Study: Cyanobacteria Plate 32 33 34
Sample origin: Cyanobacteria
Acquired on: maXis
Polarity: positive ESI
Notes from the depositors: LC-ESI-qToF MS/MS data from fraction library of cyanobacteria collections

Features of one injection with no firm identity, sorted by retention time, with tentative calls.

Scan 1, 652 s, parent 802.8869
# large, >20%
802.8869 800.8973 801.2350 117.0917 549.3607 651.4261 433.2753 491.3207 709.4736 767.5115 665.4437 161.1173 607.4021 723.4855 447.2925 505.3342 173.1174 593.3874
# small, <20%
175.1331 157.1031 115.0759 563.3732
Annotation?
Low-mass fragments fit 117.0917 C6H13O2+, 115.0759 C6H11O2+. Formula: undetermined. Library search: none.

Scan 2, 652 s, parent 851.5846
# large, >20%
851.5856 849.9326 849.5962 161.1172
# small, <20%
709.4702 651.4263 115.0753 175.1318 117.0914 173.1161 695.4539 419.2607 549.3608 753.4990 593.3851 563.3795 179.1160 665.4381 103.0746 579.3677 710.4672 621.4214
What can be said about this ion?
Low-mass fragments fit 117.0914 C6H13O2+. Formula: undetermined. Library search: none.

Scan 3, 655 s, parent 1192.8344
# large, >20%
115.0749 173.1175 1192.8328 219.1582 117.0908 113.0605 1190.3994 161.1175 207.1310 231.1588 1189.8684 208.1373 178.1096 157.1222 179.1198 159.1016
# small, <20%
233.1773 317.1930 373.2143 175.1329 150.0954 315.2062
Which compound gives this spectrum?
Low-mass fragments fit 161.1175 C8H17O3+, 113.0605 C6H9O2+. Formula: undetermined. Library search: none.

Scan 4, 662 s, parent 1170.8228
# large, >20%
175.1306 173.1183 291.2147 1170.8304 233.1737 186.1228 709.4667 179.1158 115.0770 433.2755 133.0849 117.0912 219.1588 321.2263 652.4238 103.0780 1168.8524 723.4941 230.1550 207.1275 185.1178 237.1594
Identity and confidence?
Ion formula probably C61H108N11O11+. Confidence 0.58.
Peak formulas, by exact mass: 117.0912 C6H13O2+; 173.1183 C9H17O3+; 185.1178 C10H17O3+; 186.1228 C8H16N3O2+; 230.1550 C15H20NO+; 233.1737 C12H25O4+; 237.1594 C13H21N2O2+; 1170.8304 precursor

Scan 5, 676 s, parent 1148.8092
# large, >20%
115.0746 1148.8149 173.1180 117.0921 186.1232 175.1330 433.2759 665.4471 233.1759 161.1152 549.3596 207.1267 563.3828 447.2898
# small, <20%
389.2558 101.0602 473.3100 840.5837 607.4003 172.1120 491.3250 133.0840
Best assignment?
Low-mass fragments fit 173.1180 C9H17O3+, 172.1120 C12H14N+, 101.0602 C5H9O2+. Formula: undetermined. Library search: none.

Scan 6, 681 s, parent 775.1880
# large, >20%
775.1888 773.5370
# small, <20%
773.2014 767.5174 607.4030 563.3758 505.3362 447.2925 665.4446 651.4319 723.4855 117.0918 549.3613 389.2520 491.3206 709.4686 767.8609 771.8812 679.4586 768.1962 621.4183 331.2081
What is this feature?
Low-mass fragments fit 117.0918 C6H13O2+. Formula: undetermined. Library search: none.

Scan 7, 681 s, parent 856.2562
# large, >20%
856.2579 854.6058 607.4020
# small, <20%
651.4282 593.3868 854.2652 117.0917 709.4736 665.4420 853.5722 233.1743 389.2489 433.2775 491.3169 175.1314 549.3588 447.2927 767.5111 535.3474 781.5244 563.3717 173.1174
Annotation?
Low-mass fragments fit 117.0917 C6H13O2+. Formula: undetermined. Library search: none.

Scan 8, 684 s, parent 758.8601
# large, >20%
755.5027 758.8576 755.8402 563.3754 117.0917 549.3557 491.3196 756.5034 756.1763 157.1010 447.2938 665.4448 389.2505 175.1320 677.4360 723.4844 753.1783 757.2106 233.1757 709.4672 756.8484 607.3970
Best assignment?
Low-mass fragments fit 157.1010 C12H13+, 117.0917 C6H13O2+. Formula: undetermined. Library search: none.

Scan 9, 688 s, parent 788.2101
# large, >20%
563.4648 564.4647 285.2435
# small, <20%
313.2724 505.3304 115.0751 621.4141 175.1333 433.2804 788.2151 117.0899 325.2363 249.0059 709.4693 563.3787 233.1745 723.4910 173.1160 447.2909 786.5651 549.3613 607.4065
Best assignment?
Formula: undetermined. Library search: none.

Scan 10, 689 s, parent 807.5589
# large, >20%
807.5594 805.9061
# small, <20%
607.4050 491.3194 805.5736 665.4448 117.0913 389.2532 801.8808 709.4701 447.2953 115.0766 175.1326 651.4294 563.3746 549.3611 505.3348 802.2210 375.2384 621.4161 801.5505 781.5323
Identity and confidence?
Low-mass fragments fit 117.0913 C6H13O2+. Formula: undetermined. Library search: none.

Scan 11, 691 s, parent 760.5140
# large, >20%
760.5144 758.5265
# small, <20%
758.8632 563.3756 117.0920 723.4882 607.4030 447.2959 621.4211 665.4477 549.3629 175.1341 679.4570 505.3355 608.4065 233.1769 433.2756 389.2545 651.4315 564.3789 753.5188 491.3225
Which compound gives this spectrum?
Low-mass fragments fit 117.0920 C6H13O2+. Formula: undetermined. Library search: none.

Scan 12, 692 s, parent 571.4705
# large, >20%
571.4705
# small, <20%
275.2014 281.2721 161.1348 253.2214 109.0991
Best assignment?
Ion formula probably C35H64NaO4+.

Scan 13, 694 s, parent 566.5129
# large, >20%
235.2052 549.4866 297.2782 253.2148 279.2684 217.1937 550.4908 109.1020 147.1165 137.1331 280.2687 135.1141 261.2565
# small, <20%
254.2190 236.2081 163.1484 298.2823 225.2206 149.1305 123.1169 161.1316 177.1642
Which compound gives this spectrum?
C35H68NO4+; most likely C35H64O4 as [M+NH4]+. No structure assigned. Confidence 0.88.
Peak formulas, by exact mass: 109.1020 C8H13+; 123.1169 C9H15+; 137.1331 C10H17+; 147.1165 C11H15+; 161.1316 C12H17+; 163.1484 C12H19+; 177.1642 C13H21+; 217.1937 C16H25+; 225.2206 C15H29O+; 235.2052 C16H27O+; 253.2148 C16H29O2+; 261.2565 C19H33+; 279.2684 C19H35O+; 297.2782 C19H37O2+; 549.4866 C35H65O4+

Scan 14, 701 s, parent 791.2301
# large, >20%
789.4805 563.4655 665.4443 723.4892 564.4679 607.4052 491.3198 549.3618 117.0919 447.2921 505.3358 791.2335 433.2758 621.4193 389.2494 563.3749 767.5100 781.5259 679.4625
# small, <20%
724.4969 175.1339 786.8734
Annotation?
Low-mass fragments fit 117.0919 C6H13O2+. Formula: undetermined. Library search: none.

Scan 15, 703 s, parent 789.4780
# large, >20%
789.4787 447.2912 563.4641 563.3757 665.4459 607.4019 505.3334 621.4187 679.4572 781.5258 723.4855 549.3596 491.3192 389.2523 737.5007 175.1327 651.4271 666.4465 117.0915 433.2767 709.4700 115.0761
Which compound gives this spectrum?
Low-mass fragments fit 117.0915 C6H13O2+, 115.0761 C6H11O2+. Formula: undetermined. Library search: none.

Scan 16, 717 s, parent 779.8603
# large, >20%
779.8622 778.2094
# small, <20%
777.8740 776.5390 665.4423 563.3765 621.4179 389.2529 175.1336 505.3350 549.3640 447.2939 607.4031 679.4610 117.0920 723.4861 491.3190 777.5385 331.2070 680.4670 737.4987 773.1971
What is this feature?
Low-mass fragments fit 117.0920 C6H13O2+. Formula: undetermined. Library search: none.

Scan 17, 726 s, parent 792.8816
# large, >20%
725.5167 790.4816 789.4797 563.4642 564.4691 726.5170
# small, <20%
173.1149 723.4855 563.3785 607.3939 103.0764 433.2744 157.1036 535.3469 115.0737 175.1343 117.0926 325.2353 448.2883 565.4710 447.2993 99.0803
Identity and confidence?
Low-mass fragments fit 103.0764 C5H11O2+. Formula: undetermined. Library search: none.

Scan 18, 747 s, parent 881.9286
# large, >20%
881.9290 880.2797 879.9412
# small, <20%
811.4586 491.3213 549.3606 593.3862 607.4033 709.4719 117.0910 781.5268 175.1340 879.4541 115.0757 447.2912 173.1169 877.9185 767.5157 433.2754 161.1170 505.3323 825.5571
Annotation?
Low-mass fragments fit 115.0757 C6H11O2+. Formula: undetermined. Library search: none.

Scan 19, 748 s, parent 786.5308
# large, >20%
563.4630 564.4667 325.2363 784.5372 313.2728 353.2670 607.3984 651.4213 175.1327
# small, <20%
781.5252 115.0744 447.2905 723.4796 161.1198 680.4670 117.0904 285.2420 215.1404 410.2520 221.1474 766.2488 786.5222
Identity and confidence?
Ion formula probably C42H77NO10P+.
Peak formulas, by exact mass: 115.0744 C6H11O2+; 117.0904 C6H13O2+; 161.1198 C11H15N+•; 175.1327 C9H19O3+; 285.2420 C17H33O3+; 313.2728 C19H37O3+; 325.2363 C19H33O4+; 353.2670 C21H37O4+; 410.2520 C22H36NO6+; 447.2905 C26H42NO3P+•; 563.4630 C35H63O5+; 607.3984 C31H60O9P+; 651.4213 C33H64O10P+; 680.4670 C38H67NO7P+; 723.4796 C40H70NO8P+•; 786.5222 precursor

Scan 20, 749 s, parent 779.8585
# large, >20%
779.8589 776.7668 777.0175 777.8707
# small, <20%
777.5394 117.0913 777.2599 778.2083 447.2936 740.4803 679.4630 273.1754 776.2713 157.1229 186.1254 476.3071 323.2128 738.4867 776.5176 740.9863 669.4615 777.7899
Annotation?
Low-mass fragments fit 157.1229 C9H17O2+, 117.0913 C6H13O2+. Formula: undetermined. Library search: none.

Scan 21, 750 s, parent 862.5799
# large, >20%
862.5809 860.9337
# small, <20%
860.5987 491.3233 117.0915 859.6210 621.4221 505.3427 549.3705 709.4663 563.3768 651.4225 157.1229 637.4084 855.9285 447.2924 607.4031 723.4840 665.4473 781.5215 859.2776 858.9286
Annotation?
Low-mass fragments fit 157.1229 C9H17O2+, 117.0915 C6H13O2+. Formula: undetermined. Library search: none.
